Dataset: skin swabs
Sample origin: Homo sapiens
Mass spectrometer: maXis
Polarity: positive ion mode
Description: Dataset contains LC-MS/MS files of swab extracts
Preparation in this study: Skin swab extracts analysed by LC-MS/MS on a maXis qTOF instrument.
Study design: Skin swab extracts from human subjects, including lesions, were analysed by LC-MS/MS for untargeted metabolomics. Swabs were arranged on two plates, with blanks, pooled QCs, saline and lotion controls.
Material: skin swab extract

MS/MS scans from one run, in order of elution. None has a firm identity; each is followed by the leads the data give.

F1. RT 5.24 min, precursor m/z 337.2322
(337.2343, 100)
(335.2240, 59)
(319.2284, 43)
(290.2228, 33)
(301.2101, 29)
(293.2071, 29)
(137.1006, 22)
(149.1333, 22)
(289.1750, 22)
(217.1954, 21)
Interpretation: Best ion formula, uncertain: C20H31O4+. The selected precursor is its M+2 isotope peak.

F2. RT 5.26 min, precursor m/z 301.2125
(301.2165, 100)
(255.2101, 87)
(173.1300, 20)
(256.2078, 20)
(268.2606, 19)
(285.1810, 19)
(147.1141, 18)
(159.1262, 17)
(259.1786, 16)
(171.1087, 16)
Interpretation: Composition C20H29O2+; not identified further. A better scan would help confirm this.

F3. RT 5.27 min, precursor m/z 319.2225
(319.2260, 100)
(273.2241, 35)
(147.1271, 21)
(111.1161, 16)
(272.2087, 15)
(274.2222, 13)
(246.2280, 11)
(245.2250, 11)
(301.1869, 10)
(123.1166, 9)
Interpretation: Composition C20H31O3+; not identified further. A better scan would help confirm this.

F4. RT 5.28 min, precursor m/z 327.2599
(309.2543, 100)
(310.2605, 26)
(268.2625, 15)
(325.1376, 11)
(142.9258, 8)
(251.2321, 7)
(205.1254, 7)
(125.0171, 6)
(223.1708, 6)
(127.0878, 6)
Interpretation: Best ion formula, uncertain: C18H35N2O3+. A better scan would help confirm this. (p = 0.75).
Assigned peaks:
- 127.0878 C6H11N2O+
- 223.1708 C14H23O2+
- 268.2625 C17H34NO+
- 309.2543 C18H33N2O2+

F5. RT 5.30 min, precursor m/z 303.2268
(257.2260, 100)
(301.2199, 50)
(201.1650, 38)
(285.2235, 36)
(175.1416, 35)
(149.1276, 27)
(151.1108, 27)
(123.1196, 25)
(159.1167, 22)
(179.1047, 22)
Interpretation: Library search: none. No confident formula.

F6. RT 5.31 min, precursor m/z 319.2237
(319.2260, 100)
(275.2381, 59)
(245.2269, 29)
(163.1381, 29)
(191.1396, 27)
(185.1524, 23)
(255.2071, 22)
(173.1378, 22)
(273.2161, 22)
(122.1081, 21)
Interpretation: Composition C20H31O3+; not identified further. A better scan would help confirm this.

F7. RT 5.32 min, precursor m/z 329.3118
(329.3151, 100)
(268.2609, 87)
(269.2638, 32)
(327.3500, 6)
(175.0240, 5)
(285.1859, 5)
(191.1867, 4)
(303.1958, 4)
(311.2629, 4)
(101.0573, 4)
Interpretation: C19H41N2O2+; most likely C19H40N2O2 as [M+H]+. No structure assigned. A better scan would help confirm this. (p = 0.82).
Ranked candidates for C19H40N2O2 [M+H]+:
- 38% N,N-dimethyl-3-(tetradecanoylamino)propan-1-amine oxide, CCCCCCCCCCCCCC(=O)NCCC[N+](C)(C)[O-]
- 62% not listed
Assigned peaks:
- 268.2609 C17H34NO+
- 329.3151 C19H41N2O2+ precursor

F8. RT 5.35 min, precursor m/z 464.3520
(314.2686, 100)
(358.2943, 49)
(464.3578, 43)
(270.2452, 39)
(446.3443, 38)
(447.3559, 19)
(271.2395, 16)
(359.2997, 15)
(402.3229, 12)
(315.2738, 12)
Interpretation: C24H50NO7+; most likely C24H49NO7 as [M+H]+. No structure assigned. (p = 0.85).
Ranked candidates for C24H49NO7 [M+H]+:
- 22% CCCCCCCCCCCC(=O)N(CCOCCOCCO)CCOCCOCCO (in silico)
- 78% not listed
Assigned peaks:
- 270.2452 C16H32NO2+
- 314.2686 C18H36NO3+
- 358.2943 C20H40NO4+
- 402.3229 C22H44NO5+
- 446.3443 C24H48NO6+
- 464.3578 C24H50NO7+ precursor
